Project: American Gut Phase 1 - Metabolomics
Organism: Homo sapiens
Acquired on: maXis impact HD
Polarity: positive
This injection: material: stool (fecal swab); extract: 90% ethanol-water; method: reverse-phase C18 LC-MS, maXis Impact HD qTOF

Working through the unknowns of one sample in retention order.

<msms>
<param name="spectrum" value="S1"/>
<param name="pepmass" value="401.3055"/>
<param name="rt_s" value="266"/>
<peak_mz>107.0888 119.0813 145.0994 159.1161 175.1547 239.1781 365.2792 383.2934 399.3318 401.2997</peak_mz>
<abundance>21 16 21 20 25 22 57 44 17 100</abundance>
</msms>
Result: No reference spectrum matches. No formula scored well. Precursor loses H2O to 383.2934. By mass alone: 159.1161 C12H15+, 119.0813 C4H11N2O2+.

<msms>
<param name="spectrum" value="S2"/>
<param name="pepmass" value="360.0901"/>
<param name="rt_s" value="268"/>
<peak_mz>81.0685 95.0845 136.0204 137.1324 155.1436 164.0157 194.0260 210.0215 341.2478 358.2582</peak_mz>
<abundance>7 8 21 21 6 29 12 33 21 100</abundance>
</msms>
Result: Ion formula C18H18NO5S+; adduct and structure open. A better scan would help confirm this.

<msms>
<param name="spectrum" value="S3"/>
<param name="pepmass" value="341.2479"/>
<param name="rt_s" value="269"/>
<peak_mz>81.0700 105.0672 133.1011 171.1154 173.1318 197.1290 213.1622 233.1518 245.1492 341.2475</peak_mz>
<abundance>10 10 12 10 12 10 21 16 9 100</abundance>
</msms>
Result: Best ion formula, uncertain: C23H33O2+.

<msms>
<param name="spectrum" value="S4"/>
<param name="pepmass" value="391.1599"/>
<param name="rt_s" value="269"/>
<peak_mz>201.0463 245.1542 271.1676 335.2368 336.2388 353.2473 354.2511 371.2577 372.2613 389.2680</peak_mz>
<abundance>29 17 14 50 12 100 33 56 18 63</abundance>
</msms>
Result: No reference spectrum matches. No formula scored well.

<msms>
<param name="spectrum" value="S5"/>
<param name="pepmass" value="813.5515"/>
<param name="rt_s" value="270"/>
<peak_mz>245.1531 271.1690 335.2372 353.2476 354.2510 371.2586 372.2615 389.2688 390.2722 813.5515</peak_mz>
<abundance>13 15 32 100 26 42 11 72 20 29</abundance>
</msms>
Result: Ion formula C48H77O10+; adduct and structure open.

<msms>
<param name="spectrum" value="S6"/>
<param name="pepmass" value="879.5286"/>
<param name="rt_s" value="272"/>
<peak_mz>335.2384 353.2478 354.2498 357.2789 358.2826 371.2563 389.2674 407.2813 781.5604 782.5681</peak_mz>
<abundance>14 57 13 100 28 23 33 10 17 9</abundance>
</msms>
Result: Best ion formula, uncertain: C48H79O12S+.

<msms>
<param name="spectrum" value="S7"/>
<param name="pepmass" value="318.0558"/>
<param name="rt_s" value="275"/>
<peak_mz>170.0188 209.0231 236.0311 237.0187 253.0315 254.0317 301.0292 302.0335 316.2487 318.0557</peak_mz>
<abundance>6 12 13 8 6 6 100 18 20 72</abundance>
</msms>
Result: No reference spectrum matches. Formula candidates: C10H12N3O9+ (score 0.46, explains 37%). Precursor loses NH3 to 301.0292.

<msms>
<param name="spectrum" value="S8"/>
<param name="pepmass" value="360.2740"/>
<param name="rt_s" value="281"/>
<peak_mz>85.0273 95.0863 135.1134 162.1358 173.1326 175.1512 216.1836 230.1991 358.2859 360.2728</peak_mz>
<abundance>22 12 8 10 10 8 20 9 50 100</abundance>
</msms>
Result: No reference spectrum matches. No formula scored well.
